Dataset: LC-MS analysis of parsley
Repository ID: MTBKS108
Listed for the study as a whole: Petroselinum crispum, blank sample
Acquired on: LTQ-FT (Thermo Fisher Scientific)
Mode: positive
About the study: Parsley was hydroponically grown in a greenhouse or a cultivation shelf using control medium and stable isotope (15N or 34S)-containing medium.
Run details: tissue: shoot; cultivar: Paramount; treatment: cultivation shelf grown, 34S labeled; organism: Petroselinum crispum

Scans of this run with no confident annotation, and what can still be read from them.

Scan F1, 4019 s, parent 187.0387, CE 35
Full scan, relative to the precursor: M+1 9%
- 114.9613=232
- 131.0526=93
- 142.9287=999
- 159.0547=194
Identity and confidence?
Reads as inorganic or metal-containing ion. Confidence 0.65.

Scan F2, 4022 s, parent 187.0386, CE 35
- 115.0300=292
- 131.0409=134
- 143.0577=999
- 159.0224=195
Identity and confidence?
Reads as inorganic or metal-containing ion. A better scan would help confirm this. Confidence 0.78. The spectrum may be mixed.

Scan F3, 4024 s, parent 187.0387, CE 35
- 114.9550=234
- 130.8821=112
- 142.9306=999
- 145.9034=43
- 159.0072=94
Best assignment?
Reads as inorganic or metal-containing ion. Confidence 0.65. The spectrum may be mixed.

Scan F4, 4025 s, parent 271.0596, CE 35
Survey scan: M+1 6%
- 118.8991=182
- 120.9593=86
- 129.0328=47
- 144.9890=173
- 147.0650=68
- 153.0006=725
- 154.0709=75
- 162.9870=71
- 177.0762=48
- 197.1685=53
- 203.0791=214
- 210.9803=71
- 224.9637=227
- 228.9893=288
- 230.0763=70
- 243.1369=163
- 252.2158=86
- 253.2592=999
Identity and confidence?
Ion formula probably C15H11O5+. Possibly formed in the source. Much of the strong signal is not assigned to this ion.

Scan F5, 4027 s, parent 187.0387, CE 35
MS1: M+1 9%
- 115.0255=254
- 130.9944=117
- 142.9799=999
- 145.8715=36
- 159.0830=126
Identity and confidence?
Reads as inorganic or metal-containing ion. A better scan would help confirm this. Confidence 0.78.

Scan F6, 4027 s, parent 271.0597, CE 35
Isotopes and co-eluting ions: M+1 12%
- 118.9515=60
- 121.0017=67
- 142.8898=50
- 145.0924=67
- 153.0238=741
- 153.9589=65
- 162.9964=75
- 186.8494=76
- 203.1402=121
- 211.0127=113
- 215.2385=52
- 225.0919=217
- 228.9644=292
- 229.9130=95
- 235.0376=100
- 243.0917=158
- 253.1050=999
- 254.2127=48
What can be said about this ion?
Composition C15H11O5+; not identified further. Possibly formed in the source. Much of the strong signal is not assigned to this ion.

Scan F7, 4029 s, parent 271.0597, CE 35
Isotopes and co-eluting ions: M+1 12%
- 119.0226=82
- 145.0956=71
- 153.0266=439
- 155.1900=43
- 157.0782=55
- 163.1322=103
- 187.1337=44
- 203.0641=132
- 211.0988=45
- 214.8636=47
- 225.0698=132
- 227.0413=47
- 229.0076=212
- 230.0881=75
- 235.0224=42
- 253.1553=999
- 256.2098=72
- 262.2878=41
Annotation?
Composition C15H11O5+; not identified further. Possibly formed in the source. Much of the strong signal is not assigned to this ion.

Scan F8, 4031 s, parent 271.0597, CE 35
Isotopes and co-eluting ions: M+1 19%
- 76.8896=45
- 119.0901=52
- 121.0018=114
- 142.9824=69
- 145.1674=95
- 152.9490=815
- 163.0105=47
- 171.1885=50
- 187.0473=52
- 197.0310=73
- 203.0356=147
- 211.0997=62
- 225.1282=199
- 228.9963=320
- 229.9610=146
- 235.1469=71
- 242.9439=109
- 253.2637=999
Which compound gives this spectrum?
Composition C15H11O5+; not identified further. Possibly formed in the source. Much of the strong signal is not assigned to this ion.

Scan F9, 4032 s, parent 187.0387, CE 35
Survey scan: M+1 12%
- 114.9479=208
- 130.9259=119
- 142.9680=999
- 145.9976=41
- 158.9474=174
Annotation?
Reads as inorganic or metal-containing ion. Confidence 0.65.

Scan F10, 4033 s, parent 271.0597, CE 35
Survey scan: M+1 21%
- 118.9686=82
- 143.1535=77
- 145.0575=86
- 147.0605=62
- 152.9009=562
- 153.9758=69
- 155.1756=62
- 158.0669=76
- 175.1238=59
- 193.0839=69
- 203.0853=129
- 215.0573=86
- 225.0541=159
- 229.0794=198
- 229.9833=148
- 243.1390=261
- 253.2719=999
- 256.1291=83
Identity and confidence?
Ion formula probably C15H11O5+. Much of the strong signal is not assigned to this ion.

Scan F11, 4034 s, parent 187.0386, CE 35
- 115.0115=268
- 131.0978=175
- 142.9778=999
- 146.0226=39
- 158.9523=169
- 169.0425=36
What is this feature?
Reads as inorganic or metal-containing ion. A better scan would help confirm this. Confidence 0.78.

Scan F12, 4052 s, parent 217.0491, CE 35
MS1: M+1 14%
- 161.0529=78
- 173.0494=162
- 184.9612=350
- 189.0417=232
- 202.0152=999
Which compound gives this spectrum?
Composition C12H9O4+; not identified further. A better scan would help confirm this. Much of the strong signal is not assigned to this ion.

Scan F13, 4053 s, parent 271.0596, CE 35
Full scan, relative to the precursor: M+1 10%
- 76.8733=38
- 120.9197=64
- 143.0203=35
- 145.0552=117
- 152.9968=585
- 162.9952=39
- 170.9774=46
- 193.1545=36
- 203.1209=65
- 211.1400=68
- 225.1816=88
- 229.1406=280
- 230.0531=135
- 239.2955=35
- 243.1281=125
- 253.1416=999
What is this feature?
Composition C15H11O5+; not identified further. Possibly formed in the source. Much of the strong signal is not assigned to this ion.

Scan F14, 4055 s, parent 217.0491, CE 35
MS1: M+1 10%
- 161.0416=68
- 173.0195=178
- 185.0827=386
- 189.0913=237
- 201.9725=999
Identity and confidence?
Composition C12H9O4+; not identified further. A better scan would help confirm this. Much of the strong signal is not assigned to this ion.

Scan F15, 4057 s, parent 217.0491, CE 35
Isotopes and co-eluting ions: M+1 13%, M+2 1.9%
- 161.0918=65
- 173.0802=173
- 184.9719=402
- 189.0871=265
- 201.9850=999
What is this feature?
Composition C12H9O4+; not identified further. A better scan would help confirm this. Much of the strong signal is not assigned to this ion.

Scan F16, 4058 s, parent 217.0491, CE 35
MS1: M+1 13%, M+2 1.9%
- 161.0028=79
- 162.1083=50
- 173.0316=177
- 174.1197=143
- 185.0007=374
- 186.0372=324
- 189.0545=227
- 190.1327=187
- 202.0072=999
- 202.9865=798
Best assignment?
Composition C12H9O4+; not identified further. A better scan would help confirm this. Much of the strong signal is not assigned to this ion.

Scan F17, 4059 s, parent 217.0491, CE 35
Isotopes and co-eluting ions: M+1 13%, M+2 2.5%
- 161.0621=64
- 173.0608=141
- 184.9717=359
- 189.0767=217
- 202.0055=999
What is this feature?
Composition C12H9O4+; not identified further. A better scan would help confirm this. Much of the strong signal is not assigned to this ion.

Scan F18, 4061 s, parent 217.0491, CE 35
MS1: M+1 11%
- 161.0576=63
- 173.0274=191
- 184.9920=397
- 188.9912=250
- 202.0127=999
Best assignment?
Composition C12H9O4+; not identified further. A better scan would help confirm this. Much of the strong signal is not assigned to this ion.

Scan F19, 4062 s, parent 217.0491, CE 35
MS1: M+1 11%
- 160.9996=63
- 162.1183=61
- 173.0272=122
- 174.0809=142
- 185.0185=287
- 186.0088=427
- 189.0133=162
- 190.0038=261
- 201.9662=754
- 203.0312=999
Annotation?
Composition C12H9O4+; not identified further. A better scan would help confirm this. Much of the strong signal is not assigned to this ion.

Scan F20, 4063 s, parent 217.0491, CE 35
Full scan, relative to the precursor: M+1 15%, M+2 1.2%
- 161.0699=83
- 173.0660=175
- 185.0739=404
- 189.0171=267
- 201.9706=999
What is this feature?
Composition C12H9O4+; not identified further. A better scan would help confirm this. Much of the strong signal is not assigned to this ion.

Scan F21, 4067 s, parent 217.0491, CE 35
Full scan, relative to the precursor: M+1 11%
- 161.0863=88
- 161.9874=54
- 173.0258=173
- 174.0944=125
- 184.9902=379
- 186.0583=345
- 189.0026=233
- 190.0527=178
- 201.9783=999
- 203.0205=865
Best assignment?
Composition C12H9O4+; not identified further. A better scan would help confirm this. Much of the strong signal is not assigned to this ion.

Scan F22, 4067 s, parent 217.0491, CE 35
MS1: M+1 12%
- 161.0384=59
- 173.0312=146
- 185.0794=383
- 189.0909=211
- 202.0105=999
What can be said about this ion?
Composition C12H9O4+; not identified further. A better scan would help confirm this. Much of the strong signal is not assigned to this ion.

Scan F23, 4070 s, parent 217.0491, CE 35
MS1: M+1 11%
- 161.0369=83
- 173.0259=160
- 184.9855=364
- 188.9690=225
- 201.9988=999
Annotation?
Composition C12H9O4+; not identified further. A better scan would help confirm this. Much of the strong signal is not assigned to this ion.

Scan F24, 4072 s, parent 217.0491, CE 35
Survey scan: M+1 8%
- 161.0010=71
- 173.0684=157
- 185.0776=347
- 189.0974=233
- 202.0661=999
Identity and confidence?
Composition C12H9O4+; not identified further. A better scan would help confirm this. Much of the strong signal is not assigned to this ion.

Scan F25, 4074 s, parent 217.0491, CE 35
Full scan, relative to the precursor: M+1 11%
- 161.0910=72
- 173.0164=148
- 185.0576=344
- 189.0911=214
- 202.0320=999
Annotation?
Composition C12H9O4+; not identified further. A better scan would help confirm this. Much of the strong signal is not assigned to this ion.
